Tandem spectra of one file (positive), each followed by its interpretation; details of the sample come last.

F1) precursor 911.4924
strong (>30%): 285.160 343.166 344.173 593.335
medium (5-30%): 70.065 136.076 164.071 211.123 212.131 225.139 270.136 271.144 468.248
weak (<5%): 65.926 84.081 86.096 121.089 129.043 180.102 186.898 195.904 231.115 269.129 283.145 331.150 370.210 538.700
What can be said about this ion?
Small ions: 136.076 C8H10NO+, 70.065 C4H8N+. It comes off at 285 s.

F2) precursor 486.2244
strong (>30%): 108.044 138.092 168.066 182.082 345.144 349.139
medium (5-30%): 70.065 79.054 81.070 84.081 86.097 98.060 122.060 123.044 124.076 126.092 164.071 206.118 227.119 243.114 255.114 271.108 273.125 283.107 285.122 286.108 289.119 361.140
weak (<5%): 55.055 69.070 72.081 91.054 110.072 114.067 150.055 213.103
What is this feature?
Small ions: 168.066 C8H10NO3+, 138.092 C8H12NO+, 126.092 C7H12NO+, 124.076 C7H10NO+, 123.044 C7H7O2+, 122.060 C7H8NO+, 108.044 C6H6NO+, 98.060 C5H8NO+, 86.097 C5H12N+, 84.081 C5H10N+, 81.070 C6H9+, 79.054 C6H7+, 70.065 C4H8N+. Ranked ion formulas (unconfirmed): C25H32N3O7+, score 0.36. It comes off at 280 s.

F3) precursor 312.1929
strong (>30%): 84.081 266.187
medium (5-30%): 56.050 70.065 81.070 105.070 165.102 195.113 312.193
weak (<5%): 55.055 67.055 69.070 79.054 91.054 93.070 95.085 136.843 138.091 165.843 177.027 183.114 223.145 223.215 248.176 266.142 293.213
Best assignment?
Neutral losses: CH2O2 to 266.187. Ranked ion formulas (unconfirmed): C15H26N3O4+, score 0.82. If right, neutral C15H25N3O4, [M+H]+. Under C15H26N3O4+: peaks explained: 266.187 C14H24N3O2+, 195.113 C10H15N2O2+, 165.102 C9H13N2O+, 105.070 C8H9+, 84.081 C5H10N+, 81.070 C6H9+, 70.065 C4H8N+, 67.055 C5H7+, 56.050 C3H6N+. It comes off at 277 s.

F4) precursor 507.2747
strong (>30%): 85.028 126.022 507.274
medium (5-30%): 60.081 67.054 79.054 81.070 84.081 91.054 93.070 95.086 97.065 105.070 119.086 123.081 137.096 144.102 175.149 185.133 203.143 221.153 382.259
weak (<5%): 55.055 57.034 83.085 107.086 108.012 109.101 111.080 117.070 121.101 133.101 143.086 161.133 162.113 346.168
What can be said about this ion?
C23H43N2O8S+; most likely C23H42N2O8S as [M+H]+. No structure assigned. It comes off at 282 s.
Assigned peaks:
507.274 C23H43N2O8S+ precursor
382.259 C21H36NO5+
346.168 C16H28NO5S+
221.153 C14H21O2+
203.143 C14H19O+
185.133 C14H17+
175.149 C13H19+
162.113 C7H16NO3+
161.133 C12H17+
144.102 C7H14NO2+
143.086 C11H11+
137.096 C9H13O+
133.101 C10H13+
126.022 C2H8NO3S+
123.081 C8H11O+
121.101 C9H13+
119.086 C9H11+
117.070 C9H9+
111.080 C7H11O+
109.101 C8H13+
108.012 C2H6NO2S+
107.086 C8H11+
105.070 C8H9+
97.065 C6H9O+
95.086 C7H11+
93.070 C7H9+
91.054 C7H7+
85.028 C4H5O2+
84.081 C5H10N+
83.085 C6H11+
81.070 C6H9+
79.054 C6H7+
67.054 C5H7+
60.081 C3H10N+
57.034 C3H5O+
55.055 C4H7+
Candidates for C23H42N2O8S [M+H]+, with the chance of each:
0.11 C[N+](C)(C)CC(CC(=O)[O-])OC(=O)CCCCCCCC=CCCCC(=O)NCCS(=O)(=O)O (in silico)
0.89 not listed

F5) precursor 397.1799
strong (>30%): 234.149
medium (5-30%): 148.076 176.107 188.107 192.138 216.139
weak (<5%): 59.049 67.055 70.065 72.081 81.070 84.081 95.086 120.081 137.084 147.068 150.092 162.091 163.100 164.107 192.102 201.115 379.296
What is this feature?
Best ion formula, uncertain: C19H29N2O5S+. It comes off at 279 s.
Assigned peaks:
234.149 C14H20NO2+
216.139 C14H18NO+
192.138 C12H18NO+
188.107 C12H14NO+
176.107 C11H14NO+
150.092 C9H12NO+
148.076 C9H10NO+
59.049 C3H7O+

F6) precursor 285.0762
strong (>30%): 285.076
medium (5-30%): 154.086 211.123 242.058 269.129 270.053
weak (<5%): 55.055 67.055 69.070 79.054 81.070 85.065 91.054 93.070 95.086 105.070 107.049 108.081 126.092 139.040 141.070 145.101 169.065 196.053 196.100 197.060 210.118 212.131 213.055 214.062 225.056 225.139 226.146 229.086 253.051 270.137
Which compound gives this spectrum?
The ion is C16H13O5+. It comes off at 284 s.

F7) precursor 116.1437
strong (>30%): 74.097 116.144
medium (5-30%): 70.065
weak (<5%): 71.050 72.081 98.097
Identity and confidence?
C7H18N+; most likely C7H17N as [M+H]+. No structure assigned. It comes off at 277 s.
Assigned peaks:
116.144 C7H18N+ precursor
74.097 C4H12N+ (loss of C3H6)
72.081 C4H10N+ (loss of C3H8)
Candidates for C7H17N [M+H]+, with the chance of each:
0.17 Butylisopropylamine, CCCCNC(C)C
0.03 methanidyl(dipropyl)azanium, [CH2-][NH+](CCC)CCC
0.80 not listed

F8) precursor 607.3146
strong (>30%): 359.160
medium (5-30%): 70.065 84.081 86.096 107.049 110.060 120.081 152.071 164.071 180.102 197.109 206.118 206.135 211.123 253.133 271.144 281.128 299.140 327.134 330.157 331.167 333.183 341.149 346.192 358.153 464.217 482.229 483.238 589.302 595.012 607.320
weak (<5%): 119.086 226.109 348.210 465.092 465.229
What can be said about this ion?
Best ion formula, uncertain: C33H43N4O7+. It comes off at 277 s.
Assigned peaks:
607.320 C33H43N4O7+ precursor
589.302 C33H41N4O6+ (loss of H2O)
483.238 C28H35O7+
482.229 C26H32N3O6+
465.229 C28H33O6+
464.217 C26H30N3O5+
359.160 C19H23N2O5+
358.153 C19H22N2O5+•
346.192 C22H24N3O+
341.149 C19H21N2O4+
331.167 C18H23N2O4+
327.134 C18H19N2O4+
299.140 C17H19N2O3+
281.128 C17H17N2O2+
271.144 C16H19N2O2+
253.133 C16H17N2O+
211.123 C14H15N2+
206.118 C12H16NO2+
197.109 C13H13N2+
180.102 C10H14NO2+
164.071 C9H10NO2+
152.071 C8H10NO2+
120.081 C8H10N+
119.086 C9H11+
110.060 C6H8NO+
107.049 C7H7O+
86.096 C5H12N+
84.081 C5H10N+
70.065 C4H8N+

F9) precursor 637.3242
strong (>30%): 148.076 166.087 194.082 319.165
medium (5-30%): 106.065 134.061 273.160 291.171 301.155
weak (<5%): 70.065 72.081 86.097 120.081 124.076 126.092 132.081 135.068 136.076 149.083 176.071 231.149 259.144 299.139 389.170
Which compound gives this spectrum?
Best ion formula, uncertain: C34H45N4O8+. It comes off at 278 s.
Assigned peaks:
319.165 C17H23N2O4+
301.155 C17H21N2O3+
291.171 C16H23N2O3+
273.160 C16H21N2O2+
194.082 C10H12NO3+
176.071 C10H10NO2+
166.087 C9H12NO2+
148.076 C9H10NO+
136.076 C8H10NO+
134.061 C8H8NO+
124.076 C7H10NO+
106.065 C7H8N+
86.097 C5H12N+
70.065 C4H8N+

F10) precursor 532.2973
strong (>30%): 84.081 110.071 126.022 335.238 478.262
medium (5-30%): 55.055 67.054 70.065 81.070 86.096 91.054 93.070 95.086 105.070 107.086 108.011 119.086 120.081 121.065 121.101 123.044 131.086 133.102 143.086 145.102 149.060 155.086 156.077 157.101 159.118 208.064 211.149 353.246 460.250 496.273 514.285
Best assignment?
Small ions: 159.118 C12H15+, 157.101 C12H13+, 156.077 C6H10N3O2+, 155.086 C12H11+, 145.102 C11H13+, 143.086 C11H11+, 133.102 C10H13+, 131.086 C10H11+, 123.044 C7H7O2+, 121.101 C9H13+, 121.065 C8H9O+, 120.081 C8H10N+, 119.086 C9H11+, 110.071 C5H8N3+, 107.086 C8H11+, 105.070 C8H9+, 95.086 C7H11+, 93.070 C7H9+, 91.054 C7H7+, 86.096 C5H12N+, 84.081 C5H10N+, 81.070 C6H9+, 70.065 C4H8N+, 67.054 C5H7+, 55.055 C4H7+. Ranked ion formulas (unconfirmed): C27H42N5O4S+, score 0.08. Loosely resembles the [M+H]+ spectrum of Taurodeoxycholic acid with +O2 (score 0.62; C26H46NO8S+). It comes off at 275 s.

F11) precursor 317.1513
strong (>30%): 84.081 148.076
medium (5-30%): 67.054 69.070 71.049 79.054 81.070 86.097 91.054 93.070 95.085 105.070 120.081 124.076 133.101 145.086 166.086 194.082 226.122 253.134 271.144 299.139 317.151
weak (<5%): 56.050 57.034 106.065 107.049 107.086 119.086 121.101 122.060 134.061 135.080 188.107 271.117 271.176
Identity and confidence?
C17H21N2O4+; most likely C17H20N2O4 as [M+H]+. No structure assigned. This scan alone may not settle the call. It comes off at 276 s.
Assigned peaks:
317.151 C17H21N2O4+ precursor
299.139 C17H19N2O3+ (loss of H2O)
271.144 C16H19N2O2+ (loss of CH2O2)
253.134 C16H17N2O+ (loss of CH2O2 + H2O)
194.082 C10H12NO3+
188.107 C12H14NO+
166.086 C9H12NO2+
148.076 C9H10NO+
145.086 C7H13O3+
135.080 C9H11O+
134.061 C8H8NO+
133.101 C10H13+
124.076 C7H10NO+
120.081 C8H10N+
119.086 C9H11+
107.086 C8H11+
106.065 C7H8N+
105.070 C8H9+
95.085 C7H11+
93.070 C7H9+
91.054 C7H7+
86.097 C5H12N+
84.081 C5H10N+
81.070 C6H9+
79.054 C6H7+
71.049 C4H7O+
69.070 C5H9+
67.054 C5H7+
57.034 C3H5O+
56.050 C3H6N+
Candidates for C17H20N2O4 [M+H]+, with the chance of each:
0.11 Cc1c(C=O)[nH]c(Cc2[nH]c(C=O)c(C)c2CCC(=O)O)c1C (in silico)
0.89 not listed

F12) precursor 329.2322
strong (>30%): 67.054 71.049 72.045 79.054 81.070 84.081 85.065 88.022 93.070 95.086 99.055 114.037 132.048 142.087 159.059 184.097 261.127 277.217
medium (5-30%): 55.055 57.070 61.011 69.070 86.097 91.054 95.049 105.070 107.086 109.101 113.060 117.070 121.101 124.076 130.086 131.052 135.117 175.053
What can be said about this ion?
Small ions: 135.117 C10H15+, 124.076 C7H10NO+, 121.101 C9H13+, 117.070 C9H9+, 113.060 C6H9O2+, 109.101 C8H13+, 107.086 C8H11+, 105.070 C8H9+, 99.055 C4H7N2O+, 95.086 C7H11+, 93.070 C7H9+, 91.054 C7H7+, 86.097 C5H12N+, 85.065 C5H9O+, 84.081 C5H10N+, 81.070 C6H9+, 79.054 C6H7+, 72.045 C3H6NO+, 71.049 C4H7O+, 69.070 C5H9+, 67.054 C5H7+, 57.070 C4H9+, 55.055 C4H7+. It comes off at 280 s.

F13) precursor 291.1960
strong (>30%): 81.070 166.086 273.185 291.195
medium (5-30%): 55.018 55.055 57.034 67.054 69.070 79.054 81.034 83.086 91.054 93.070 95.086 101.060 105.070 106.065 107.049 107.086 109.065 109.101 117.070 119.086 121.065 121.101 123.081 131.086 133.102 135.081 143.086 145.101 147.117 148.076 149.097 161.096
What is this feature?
The ion is C18H27O3+. It comes off at 284 s.
Assigned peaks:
291.195 C18H27O3+ precursor
273.185 C18H25O2+ (loss of H2O)
161.096 C11H13O+
149.097 C10H13O+
147.117 C11H15+
145.101 C11H13+
143.086 C11H11+
135.081 C9H11O+
133.102 C10H13+
131.086 C10H11+
123.081 C8H11O+
121.101 C9H13+
121.065 C8H9O+
119.086 C9H11+
117.070 C9H9+
109.101 C8H13+
109.065 C7H9O+
107.086 C8H11+
107.049 C7H7O+
105.070 C8H9+
101.060 C5H9O2+
95.086 C7H11+
93.070 C7H9+
91.054 C7H7+
83.086 C6H11+
81.070 C6H9+
81.034 C5H5O+
79.054 C6H7+
69.070 C5H9+
67.054 C5H7+
57.034 C3H5O+
55.055 C4H7+
55.018 C3H3O+

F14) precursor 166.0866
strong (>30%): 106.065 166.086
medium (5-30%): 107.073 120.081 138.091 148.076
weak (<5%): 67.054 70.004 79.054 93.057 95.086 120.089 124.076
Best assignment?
The ion is C9H12NO2+. This scan alone may not settle the call. It comes off at 279 s.
Assigned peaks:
166.086 C9H12NO2+ precursor
148.076 C9H10NO+ (loss of H2O)
138.091 C8H12NO+ (loss of CO)
120.081 C8H10N+ (loss of CH2O2)
107.073 C7H9N+•
106.065 C7H8N+ (loss of C2H4O2)
79.054 C6H7+ (loss of C3H5NO2)

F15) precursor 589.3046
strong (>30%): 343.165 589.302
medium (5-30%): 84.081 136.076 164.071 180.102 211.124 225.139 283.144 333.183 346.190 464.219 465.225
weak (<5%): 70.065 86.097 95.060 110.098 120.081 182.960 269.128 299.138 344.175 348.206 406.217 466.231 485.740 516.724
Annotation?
[M+H]+ of C33H40N4O6; best candidate, uncertain: C=CC1=C(C)C(CC2=NC(=Cc3[nH]c(CC4NC(=O)C(C)=C4CC)c(C)c3CCC(=O)O)C(CCC(=O)O)=C2C)NC1=O. Likely class: Tetrapyrroles and derivatives. It comes off at 285 s.
Assigned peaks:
589.302 C33H41N4O6+ precursor
464.219 C26H30N3O5+
346.190 C19H26N2O4+•
343.165 C19H23N2O4+
333.183 C18H25N2O4+
283.144 C17H19N2O2+
225.139 C15H17N2+
211.124 C14H15N2+
180.102 C10H14NO2+
164.071 C9H10NO2+
136.076 C8H10NO+
120.081 C8H10N+
84.081 C5H10N+
70.065 C4H8N+
Candidates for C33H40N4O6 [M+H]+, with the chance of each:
0.62 C=CC1=C(C)C(CC2=NC(=Cc3[nH]c(CC4NC(=O)C(C)=C4CC)c(C)c3CCC(=O)O)C(CCC(=O)O)=C2C)NC1=O
0.38 not listed

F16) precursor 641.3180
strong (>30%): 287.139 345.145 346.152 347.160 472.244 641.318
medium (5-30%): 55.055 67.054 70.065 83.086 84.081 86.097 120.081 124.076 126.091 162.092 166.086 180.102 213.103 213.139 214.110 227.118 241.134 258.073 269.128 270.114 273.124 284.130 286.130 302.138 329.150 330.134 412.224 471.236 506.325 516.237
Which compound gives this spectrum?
Small ions: 126.091 C7H12NO+, 120.081 C8H10N+, 86.097 C5H12N+, 84.081 C5H10N+, 83.086 C6H11+, 70.065 C4H8N+, 67.054 C5H7+, 55.055 C4H7+. It comes off at 281 s.

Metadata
Sample origin: Mus musculus
MS platform: Q Exactive
Study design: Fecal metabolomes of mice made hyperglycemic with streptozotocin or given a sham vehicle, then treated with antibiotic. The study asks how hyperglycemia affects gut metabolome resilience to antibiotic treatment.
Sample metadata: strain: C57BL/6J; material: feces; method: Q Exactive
Data set: Hyperglycemic Gut Antibiotic Resilience
